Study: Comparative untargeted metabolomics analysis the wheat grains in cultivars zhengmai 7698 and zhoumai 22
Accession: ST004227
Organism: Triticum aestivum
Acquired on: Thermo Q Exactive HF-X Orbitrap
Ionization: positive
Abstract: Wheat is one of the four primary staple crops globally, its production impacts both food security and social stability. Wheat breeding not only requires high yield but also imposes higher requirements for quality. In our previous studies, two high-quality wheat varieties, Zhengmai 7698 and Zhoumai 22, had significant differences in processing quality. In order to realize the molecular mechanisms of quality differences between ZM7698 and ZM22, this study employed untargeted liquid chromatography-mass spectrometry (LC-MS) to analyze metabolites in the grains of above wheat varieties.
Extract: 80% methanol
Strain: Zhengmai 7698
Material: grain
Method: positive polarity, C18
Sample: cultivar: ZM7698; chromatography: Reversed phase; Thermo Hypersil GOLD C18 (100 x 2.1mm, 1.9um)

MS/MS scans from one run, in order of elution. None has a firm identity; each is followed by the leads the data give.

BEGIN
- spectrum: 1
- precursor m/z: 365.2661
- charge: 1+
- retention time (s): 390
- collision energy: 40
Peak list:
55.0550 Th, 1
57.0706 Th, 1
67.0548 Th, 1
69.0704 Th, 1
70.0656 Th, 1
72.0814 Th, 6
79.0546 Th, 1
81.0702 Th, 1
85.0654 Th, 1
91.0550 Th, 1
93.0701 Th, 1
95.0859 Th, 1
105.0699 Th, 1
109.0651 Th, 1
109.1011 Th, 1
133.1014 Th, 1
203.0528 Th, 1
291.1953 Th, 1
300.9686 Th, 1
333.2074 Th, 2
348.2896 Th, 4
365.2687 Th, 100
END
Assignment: Low-mass fragments fit 133.1014 C10H13+, 109.1011 C8H13+, 109.0651 C7H9O+, 105.0699 C8H9+, 95.0859 C7H11+, 93.0701 C7H9+, 91.0550 C7H7+, 85.0654 C5H9O+, 81.0702 C6H9+, 79.0546 C6H7+, 72.0814 C4H10N+, 70.0656 C4H8N+, 69.0704 C5H9+, 67.0548 C5H7+, 57.0706 C4H9+, 55.0550 C4H7+.

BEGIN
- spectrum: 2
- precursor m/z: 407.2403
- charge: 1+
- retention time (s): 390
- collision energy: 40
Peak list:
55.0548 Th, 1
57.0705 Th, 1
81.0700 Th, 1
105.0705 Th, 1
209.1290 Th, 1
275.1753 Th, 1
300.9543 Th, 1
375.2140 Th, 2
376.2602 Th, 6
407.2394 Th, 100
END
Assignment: Tentative composition C21H36NaO6+.

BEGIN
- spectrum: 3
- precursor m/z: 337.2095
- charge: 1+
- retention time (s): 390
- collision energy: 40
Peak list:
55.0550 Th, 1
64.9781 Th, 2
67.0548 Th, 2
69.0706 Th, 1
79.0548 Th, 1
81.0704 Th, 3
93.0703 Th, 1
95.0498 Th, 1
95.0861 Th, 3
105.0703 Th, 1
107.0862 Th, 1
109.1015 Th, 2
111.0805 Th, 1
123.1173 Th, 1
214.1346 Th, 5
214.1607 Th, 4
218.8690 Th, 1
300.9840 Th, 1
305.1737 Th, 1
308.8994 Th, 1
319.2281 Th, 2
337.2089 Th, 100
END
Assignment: Low-mass fragments fit 123.1173 C9H15+, 109.1015 C8H13+, 107.0862 C8H11+, 105.0703 C8H9+, 95.0861 C7H11+, 95.0498 C6H7O+, 93.0703 C7H9+, 81.0704 C6H9+, 79.0548 C6H7+, 69.0706 C5H9+, 67.0548 C5H7+, 55.0550 C4H7+. The spectrum may be mixed.

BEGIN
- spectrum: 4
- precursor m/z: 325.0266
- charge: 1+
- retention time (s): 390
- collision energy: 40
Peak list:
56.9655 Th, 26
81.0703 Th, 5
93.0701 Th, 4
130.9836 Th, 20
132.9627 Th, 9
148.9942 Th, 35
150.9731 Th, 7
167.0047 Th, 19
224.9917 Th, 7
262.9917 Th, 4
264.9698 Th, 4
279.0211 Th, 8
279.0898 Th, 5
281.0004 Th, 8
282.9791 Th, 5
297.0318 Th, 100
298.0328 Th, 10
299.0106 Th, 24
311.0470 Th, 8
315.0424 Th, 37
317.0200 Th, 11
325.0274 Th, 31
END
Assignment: Likely calcium adduct ion: CaC9H17O8S+. Confidence 0.63.

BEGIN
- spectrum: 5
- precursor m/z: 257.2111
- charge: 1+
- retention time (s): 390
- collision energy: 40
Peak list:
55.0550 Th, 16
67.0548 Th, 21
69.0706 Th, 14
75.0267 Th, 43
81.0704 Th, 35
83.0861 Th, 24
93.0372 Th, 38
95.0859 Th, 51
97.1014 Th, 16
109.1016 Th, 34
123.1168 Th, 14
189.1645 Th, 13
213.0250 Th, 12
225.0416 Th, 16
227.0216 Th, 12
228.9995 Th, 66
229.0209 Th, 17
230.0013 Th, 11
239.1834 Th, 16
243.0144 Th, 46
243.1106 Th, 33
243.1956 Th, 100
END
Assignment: Ion C15H29O3+, likely [M+H]+ of C15H28O3; structure open. Confidence 0.85. The spectrum may be mixed.
Fragment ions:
  m/z 55.0550 C4H7+
  m/z 67.0548 C5H7+
  m/z 69.0706 C5H9+
  m/z 81.0704 C6H9+
  m/z 83.0861 C6H11+
  m/z 95.0859 C7H11+
  m/z 97.1014 C7H13+
  m/z 109.1016 C8H13+
  m/z 123.1168 C9H15+
  m/z 189.1645 C14H21+
  m/z 243.1956 C14H27O3+

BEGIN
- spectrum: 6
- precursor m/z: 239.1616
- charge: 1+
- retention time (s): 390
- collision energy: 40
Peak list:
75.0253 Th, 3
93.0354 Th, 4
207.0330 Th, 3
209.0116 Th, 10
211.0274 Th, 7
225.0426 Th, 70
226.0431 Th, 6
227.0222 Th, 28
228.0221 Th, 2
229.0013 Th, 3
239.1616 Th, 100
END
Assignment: Likely siloxane background ion. Confidence 0.95.

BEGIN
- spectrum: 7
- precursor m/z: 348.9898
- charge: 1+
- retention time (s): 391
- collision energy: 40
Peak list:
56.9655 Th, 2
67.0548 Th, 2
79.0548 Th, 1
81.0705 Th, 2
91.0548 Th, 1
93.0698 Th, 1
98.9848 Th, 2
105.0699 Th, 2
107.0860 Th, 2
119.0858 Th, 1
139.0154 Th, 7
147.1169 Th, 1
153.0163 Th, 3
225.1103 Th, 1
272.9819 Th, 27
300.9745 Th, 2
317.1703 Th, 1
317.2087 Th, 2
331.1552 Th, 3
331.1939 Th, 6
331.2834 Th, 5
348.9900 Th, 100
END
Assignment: [M+Na]+ of C9H18Cl3O4P; a weak lead is Tris(1-chloro-2-propyl)phosphate, CC(CCl)OP(=O)(OC(C)CCl)OC(C)CCl or something close to it. A better scan would help confirm this. Confidence 0.69. The spectrum may be mixed.
Possible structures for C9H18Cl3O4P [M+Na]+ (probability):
  Tris(1-chloro-2-propyl)phosphate, CC(CCl)OP(=O)(OC(C)CCl)OC(C)CCl (0.37)
  Tris(2-chloropropyl) phosphate, CC(Cl)COP(=O)(OCC(C)Cl)OCC(C)Cl (0.04)
  1-chloropropan-2-yl bis(3-chloropropyl) phosphate, CC(CCl)OP(=O)(OCCCCl)OCCCCl (0.04)
  not listed (0.55)
Fragment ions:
  m/z 67.0548 C5H7+
  m/z 79.0548 C6H7+
  m/z 81.0705 C6H9+
  m/z 91.0548 C7H7+
  m/z 93.0698 C7H9+
  m/z 105.0699 C8H9+
  m/z 107.0860 C8H11+
  m/z 119.0858 C9H11+
  m/z 348.9900 C9H18Cl3NaO4P+ (precursor)

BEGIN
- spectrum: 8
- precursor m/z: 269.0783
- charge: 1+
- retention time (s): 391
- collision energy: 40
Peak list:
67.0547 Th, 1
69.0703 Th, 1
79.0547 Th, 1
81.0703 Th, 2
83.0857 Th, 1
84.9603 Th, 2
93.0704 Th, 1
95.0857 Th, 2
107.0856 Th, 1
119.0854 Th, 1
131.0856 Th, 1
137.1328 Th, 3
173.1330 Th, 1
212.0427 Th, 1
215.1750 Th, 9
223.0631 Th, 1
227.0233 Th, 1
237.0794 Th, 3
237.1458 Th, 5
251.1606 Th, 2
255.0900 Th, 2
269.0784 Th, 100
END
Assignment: Low-mass fragments fit 131.0856 C10H11+, 119.0854 C9H11+, 107.0856 C8H11+, 95.0857 C7H11+, 93.0704 C7H9+, 83.0857 C6H11+, 81.0703 C6H9+, 79.0547 C6H7+, 69.0703 C5H9+, 67.0547 C5H7+.

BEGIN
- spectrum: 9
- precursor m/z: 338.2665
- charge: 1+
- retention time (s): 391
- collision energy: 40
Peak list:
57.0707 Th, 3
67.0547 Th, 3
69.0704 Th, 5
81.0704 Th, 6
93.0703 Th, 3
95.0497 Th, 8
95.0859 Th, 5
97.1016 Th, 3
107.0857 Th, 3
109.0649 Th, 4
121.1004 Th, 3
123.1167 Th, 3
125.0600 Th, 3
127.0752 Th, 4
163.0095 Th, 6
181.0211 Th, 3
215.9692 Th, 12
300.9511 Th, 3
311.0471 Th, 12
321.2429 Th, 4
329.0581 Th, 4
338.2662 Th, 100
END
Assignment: The ion is C18H37NNaO3+. This ion alone may not settle the call. Confidence 0.94. The spectrum may be mixed.
Fragment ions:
  m/z 57.0707 C4H9+
  m/z 67.0547 C5H7+
  m/z 69.0704 C5H9+
  m/z 81.0704 C6H9+
  m/z 93.0703 C7H9+
  m/z 95.0497 C6H7O+
  m/z 95.0859 C7H11+
  m/z 97.1016 C7H13+
  m/z 107.0857 C8H11+
  m/z 109.0649 C7H9O+
  m/z 123.1167 C9H15+
  m/z 125.0600 C7H9O2+
  m/z 127.0752 C7H11O2+
  m/z 338.2662 C18H37NNaO3+ (precursor)

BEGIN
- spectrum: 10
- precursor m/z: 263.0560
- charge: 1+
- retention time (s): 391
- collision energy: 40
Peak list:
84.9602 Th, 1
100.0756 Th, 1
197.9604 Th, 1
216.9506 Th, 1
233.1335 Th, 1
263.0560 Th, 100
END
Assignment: Likely inorganic or metal-containing ion. Confidence 0.65.

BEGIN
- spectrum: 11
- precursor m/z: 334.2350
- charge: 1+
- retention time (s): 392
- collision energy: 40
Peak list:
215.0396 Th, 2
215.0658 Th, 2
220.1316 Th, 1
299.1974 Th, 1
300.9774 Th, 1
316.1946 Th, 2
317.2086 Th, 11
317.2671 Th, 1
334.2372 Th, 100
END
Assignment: Ranked ion formulas (unconfirmed): C18H33NNaO3+ (score 0.16, explains 48%). Neutral losses: NH3 to 317.2086.

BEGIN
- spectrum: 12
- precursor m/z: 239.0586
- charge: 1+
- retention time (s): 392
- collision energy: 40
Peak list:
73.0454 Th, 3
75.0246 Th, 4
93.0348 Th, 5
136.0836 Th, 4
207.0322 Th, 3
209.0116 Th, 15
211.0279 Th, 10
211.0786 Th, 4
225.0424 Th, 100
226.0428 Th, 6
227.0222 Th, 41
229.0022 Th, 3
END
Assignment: Likely siloxane background ion. Confidence 0.95. The spectrum may be mixed.

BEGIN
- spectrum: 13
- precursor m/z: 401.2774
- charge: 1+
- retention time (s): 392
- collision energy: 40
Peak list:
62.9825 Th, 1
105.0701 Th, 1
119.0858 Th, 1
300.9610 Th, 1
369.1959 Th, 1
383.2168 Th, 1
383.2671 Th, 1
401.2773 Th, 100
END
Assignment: Ion C22H38N2NaO3+, likely [M+Na]+ of C22H38N2O3; structure open.

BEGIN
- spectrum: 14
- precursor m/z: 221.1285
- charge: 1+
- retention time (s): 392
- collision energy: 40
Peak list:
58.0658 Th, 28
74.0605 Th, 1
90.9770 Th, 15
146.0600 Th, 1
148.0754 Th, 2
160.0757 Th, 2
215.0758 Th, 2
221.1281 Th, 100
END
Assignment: Tentatively O=c1cccc2n1CC1CC2CN(CO)C1 (C12H16N2O2, [M+H]+). Confidence 0.51. The spectrum may be mixed.
Possible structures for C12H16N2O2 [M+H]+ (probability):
  O=c1cccc2n1CC1CC2CN(CO)C1 (0.51)
  CN1CC2CC(C1)C(O)n1c2cccc1=O (0.06)
  not listed (0.43)
Fragment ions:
  m/z 58.0658 C3H8N+
  m/z 74.0605 C3H8NO+
  m/z 148.0754 C9H10NO+
  m/z 160.0757 C10H10NO+
  m/z 221.1281 C12H17N2O2+ (precursor)

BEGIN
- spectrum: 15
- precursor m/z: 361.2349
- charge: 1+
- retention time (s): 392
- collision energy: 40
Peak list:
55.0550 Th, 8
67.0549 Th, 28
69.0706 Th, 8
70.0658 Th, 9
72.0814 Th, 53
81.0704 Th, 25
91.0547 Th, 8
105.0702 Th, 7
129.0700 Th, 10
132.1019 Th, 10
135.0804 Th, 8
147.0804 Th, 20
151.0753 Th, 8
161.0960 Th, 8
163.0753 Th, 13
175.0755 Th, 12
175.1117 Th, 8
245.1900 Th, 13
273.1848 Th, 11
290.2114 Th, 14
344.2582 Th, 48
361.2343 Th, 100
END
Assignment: Low-mass fragments fit 129.0700 C10H9+, 105.0702 C8H9+, 91.0547 C7H7+, 81.0704 C6H9+, 72.0814 C4H10N+, 70.0658 C4H8N+, 69.0706 C5H9+, 67.0549 C5H7+, 55.0550 C4H7+. The spectrum may be mixed.

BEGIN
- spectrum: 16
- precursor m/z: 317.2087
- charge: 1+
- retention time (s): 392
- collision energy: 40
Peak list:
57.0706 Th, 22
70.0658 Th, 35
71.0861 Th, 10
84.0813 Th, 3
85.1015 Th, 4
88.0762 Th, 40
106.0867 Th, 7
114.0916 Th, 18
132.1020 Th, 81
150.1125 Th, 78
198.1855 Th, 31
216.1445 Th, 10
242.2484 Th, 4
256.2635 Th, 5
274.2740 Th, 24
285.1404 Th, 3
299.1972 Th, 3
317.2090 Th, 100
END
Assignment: Low-mass fragments fit 150.1125 C6H16NO3+, 114.0916 C6H12NO+, 106.0867 C4H12NO2+, 88.0762 C4H10NO+, 85.1015 C6H13+, 71.0861 C5H11+, 70.0658 C4H8N+, 57.0706 C4H9+.

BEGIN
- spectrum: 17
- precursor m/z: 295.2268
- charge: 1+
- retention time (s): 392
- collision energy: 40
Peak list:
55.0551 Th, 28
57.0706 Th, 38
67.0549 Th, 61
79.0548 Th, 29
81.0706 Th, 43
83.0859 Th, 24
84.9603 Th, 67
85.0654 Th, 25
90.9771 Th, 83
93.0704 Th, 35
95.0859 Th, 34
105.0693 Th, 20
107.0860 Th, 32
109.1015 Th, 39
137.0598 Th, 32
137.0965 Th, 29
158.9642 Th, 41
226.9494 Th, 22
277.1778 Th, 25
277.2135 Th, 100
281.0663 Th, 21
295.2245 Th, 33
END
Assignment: The ion is C18H31O3+. Confidence 1.00. The spectrum may be mixed.
Fragment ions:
  m/z 55.0551 C4H7+
  m/z 57.0706 C4H9+
  m/z 67.0549 C5H7+
  m/z 79.0548 C6H7+
  m/z 81.0706 C6H9+
  m/z 83.0859 C6H11+
  m/z 85.0654 C5H9O+
  m/z 93.0704 C7H9+
  m/z 95.0859 C7H11+
  m/z 105.0693 C8H9+
  m/z 107.0860 C8H11+
  m/z 109.1015 C8H13+
  m/z 137.0598 C8H9O2+
  m/z 137.0965 C9H13O+
  m/z 295.2245 C18H31O3+ (precursor)

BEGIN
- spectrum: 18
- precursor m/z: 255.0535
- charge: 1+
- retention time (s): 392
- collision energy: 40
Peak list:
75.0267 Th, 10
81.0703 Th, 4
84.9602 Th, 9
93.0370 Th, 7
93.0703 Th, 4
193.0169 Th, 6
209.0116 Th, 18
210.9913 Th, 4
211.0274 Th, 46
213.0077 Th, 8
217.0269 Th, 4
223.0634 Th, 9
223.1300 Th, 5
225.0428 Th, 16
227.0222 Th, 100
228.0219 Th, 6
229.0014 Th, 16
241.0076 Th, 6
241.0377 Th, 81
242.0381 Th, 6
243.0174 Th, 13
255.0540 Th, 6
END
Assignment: Ranked ion formulas (unconfirmed): C8H15O7S+ (score 0.73, explains 73%). Under C8H15O7S+: fragment formulas: 241.0377 C7H13O7S+, 227.0222 C6H11O7S+, 225.0428 C7H13O6S+, 213.0077 C5H9O7S+, 211.0274 C6H11O6S+, 210.9913 C5H7O7S+, 209.0116 C6H9O6S+, 193.0169 C6H9O5S+, 93.0370 C3H9OS+, 81.0703 C6H9+, 75.0267 C3H7S+. Neutral losses: C2H4 to 227.0222. The spectrum may be mixed.

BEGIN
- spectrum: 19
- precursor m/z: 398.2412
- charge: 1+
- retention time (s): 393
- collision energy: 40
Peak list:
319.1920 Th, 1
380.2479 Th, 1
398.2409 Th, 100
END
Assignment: Likely CC(C)(C)C(=O)Nc1cc(NC(=O)C(C)(C)C)cc(NC(=O)C(C)(C)C)c1 (C21H33N3O3, [M+Na]+). Class: Benzene and substituted derivatives. This ion alone may not settle the call. Confidence 0.70.

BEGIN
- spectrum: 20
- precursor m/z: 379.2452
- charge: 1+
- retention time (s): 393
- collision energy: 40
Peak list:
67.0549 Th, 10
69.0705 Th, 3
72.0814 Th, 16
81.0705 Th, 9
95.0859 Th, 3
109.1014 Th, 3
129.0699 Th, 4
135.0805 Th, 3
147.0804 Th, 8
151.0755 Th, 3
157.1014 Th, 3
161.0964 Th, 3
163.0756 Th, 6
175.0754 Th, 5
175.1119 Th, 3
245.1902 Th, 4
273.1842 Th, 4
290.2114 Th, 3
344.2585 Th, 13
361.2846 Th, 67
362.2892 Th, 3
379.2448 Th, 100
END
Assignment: The ion is C20H36NaO5+. This ion alone may not settle the call. The spectrum may be mixed.

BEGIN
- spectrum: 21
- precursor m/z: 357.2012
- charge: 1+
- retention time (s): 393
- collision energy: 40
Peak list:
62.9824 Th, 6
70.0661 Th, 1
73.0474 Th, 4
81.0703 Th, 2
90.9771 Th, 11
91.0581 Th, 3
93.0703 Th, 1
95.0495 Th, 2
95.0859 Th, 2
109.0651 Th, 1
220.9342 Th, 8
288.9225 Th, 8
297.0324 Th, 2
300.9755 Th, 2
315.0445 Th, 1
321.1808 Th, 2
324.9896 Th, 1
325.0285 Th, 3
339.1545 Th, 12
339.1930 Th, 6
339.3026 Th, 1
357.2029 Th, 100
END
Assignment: Neutral losses: 2 H2O to 321.1808. Low-mass fragments fit 109.0651 C7H9O+, 95.0859 C7H11+, 95.0495 C6H7O+, 93.0703 C7H9+, 81.0703 C6H9+, 70.0661 C4H8N+.

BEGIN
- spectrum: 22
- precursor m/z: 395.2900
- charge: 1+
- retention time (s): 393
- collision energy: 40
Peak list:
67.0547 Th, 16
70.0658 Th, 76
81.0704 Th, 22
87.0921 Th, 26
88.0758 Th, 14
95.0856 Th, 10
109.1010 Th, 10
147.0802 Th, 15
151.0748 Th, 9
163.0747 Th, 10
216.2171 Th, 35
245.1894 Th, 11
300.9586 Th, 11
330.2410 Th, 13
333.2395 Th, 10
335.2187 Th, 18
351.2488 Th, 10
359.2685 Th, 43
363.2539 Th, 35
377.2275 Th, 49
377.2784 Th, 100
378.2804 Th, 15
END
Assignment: The ion is C22H39N2O4+. The spectrum may be mixed.
